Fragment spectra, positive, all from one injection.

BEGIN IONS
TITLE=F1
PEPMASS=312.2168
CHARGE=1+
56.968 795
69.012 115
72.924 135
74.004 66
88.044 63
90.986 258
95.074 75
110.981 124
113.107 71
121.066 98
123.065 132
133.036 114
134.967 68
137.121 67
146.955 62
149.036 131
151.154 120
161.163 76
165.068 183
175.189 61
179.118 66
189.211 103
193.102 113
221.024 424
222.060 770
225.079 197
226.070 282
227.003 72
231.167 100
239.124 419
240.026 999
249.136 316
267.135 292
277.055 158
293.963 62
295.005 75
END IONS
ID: Tentative composition C17H30NO4+. Some main peaks are unassigned, so the spectrum may be mixed. tR 40.6 min.

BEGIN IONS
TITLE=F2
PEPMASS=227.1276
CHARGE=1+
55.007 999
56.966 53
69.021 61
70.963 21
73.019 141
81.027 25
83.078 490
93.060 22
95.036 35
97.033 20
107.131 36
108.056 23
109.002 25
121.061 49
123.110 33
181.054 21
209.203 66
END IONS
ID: The ion is C12H19O4+. A better scan would help confirm this. Some main peaks are unassigned, so the spectrum may be mixed. tR 40.6 min.

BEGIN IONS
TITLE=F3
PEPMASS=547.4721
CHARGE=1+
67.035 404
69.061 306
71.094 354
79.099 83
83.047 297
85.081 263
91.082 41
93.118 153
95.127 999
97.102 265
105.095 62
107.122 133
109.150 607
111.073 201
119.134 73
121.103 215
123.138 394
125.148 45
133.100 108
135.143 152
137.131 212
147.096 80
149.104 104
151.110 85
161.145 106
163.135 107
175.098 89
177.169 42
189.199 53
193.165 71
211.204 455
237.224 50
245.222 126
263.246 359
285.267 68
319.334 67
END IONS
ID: Tentative composition C35H63O4+. tR 40.6 min.

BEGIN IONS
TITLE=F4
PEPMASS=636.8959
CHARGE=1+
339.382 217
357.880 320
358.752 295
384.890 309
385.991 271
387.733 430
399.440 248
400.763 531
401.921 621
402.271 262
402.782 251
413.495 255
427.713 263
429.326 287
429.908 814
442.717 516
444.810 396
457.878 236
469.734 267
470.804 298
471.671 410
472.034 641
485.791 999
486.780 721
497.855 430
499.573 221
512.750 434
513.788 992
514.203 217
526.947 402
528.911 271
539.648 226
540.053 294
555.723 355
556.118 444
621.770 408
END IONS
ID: Likely inorganic or metal-containing ion. tR 40.6 min.

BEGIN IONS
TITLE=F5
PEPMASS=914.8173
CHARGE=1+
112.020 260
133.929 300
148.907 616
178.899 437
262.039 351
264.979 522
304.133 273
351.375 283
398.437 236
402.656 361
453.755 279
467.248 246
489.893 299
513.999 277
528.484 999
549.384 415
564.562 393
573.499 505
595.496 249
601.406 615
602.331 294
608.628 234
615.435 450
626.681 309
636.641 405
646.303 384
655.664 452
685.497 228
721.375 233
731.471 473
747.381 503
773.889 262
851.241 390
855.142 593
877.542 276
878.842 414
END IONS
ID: Tentative composition C58H108NO6+. Some main peaks are unassigned, so the spectrum may be mixed. tR 40.6 min.

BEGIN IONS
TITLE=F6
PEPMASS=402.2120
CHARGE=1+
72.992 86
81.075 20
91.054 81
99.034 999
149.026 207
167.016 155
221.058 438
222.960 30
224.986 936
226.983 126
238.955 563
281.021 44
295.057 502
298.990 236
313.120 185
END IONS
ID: Likely siloxane background ion. A better scan would help confirm this. tR 40.6 min.

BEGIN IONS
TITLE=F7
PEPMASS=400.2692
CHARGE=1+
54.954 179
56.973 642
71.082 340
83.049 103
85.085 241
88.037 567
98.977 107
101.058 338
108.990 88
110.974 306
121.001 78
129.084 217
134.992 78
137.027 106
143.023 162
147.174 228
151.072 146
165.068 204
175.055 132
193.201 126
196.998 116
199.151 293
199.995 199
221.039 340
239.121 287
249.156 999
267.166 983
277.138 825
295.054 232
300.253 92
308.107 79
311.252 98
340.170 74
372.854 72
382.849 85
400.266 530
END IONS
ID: Tentative composition C21H38NO6+. Some main peaks are unassigned, so the spectrum may be mixed. tR 40.6 min.

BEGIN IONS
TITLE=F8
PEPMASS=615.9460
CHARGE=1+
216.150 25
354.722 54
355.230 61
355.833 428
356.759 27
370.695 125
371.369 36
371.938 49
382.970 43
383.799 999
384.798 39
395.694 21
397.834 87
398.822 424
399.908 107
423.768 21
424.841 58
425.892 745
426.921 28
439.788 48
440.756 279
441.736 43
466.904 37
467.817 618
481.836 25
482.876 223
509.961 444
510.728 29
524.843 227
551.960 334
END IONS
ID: Likely inorganic or metal-containing ion. tR 40.6 min.

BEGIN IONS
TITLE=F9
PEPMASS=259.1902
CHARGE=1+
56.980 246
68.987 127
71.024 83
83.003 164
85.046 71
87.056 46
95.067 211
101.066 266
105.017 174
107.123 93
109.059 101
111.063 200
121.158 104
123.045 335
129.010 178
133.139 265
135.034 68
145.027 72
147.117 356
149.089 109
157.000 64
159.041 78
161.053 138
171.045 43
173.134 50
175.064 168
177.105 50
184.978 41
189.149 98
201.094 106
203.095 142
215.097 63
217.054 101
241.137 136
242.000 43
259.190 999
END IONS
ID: Tentative composition C14H27O4+. Some main peaks are unassigned, so the spectrum may be mixed. tR 40.6 min.

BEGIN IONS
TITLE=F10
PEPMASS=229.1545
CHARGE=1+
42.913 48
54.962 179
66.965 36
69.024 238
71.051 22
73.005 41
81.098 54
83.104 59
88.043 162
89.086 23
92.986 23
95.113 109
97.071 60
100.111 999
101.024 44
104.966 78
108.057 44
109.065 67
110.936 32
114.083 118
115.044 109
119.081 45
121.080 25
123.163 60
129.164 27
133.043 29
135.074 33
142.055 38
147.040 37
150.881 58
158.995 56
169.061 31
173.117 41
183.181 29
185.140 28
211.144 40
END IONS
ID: C11H21N2O3+; most likely C11H20N2O3 as [M+H]+. No structure assigned. tR 40.6 min.
Peak assignments: 211.144 = C11H19N2O2+; 173.117 = C9H17O3+; 119.081 = C4H11N2O2+; 109.065 = C7H9O+; 101.024 = C4H5O3+; 100.111 = C6H14N+

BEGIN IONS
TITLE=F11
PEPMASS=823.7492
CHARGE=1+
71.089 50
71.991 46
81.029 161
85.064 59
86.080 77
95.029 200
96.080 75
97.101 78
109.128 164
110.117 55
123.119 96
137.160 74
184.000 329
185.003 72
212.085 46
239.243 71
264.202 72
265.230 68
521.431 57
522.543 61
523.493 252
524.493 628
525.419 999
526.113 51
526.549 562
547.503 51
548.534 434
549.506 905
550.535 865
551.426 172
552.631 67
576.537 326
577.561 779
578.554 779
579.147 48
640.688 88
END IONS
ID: Unknown. tR 40.6 min.

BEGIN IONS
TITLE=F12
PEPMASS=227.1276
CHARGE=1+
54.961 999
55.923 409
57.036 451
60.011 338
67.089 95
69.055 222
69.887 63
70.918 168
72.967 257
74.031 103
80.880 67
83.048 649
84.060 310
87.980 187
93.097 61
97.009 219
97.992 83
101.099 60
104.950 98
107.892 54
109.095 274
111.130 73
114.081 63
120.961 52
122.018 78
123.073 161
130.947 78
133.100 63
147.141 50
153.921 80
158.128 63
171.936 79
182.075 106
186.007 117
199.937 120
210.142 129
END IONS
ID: The ion is C12H19O4+. A better scan would help confirm this. Some main peaks are unassigned, so the spectrum may be mixed. tR 40.6 min.

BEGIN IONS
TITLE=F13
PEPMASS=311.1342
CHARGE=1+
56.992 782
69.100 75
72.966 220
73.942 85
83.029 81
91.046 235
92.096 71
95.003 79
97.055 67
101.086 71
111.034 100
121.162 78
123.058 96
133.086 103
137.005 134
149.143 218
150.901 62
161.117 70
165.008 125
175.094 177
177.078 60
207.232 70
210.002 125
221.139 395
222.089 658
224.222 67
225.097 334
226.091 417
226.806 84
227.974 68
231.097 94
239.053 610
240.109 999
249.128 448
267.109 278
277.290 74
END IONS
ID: Likely siloxane background ion. A better scan would help confirm this. tR 40.6 min.

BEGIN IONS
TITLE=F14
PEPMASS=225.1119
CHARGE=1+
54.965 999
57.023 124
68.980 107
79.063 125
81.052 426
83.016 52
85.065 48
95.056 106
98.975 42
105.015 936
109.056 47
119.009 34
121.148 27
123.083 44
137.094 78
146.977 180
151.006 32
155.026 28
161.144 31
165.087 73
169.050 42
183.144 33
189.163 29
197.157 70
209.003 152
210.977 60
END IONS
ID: The ion is C12H17O4+. A better scan would help confirm this. tR 40.6 min.

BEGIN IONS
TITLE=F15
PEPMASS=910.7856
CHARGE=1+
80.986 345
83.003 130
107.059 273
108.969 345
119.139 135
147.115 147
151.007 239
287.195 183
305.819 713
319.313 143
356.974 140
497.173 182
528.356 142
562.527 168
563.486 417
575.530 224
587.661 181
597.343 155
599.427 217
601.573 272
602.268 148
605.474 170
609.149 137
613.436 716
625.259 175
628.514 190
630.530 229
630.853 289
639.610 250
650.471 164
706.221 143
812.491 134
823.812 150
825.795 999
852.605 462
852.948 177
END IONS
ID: The ion is C58H104NO6+. Some main peaks are unassigned, so the spectrum may be mixed. tR 40.6 min.

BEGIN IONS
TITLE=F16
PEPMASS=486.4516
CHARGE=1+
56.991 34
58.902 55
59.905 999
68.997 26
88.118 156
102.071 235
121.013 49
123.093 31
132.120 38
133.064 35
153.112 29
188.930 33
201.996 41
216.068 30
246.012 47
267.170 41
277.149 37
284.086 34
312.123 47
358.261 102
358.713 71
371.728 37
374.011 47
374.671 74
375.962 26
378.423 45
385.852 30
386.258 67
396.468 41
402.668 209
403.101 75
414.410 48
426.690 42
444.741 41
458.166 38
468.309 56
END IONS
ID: Tentative composition C29H60NO4+. Some main peaks are unassigned, so the spectrum may be mixed. tR 40.6 min.

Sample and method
Source: Homo sapiens
MS platform: Orbitrap Eclipse
Study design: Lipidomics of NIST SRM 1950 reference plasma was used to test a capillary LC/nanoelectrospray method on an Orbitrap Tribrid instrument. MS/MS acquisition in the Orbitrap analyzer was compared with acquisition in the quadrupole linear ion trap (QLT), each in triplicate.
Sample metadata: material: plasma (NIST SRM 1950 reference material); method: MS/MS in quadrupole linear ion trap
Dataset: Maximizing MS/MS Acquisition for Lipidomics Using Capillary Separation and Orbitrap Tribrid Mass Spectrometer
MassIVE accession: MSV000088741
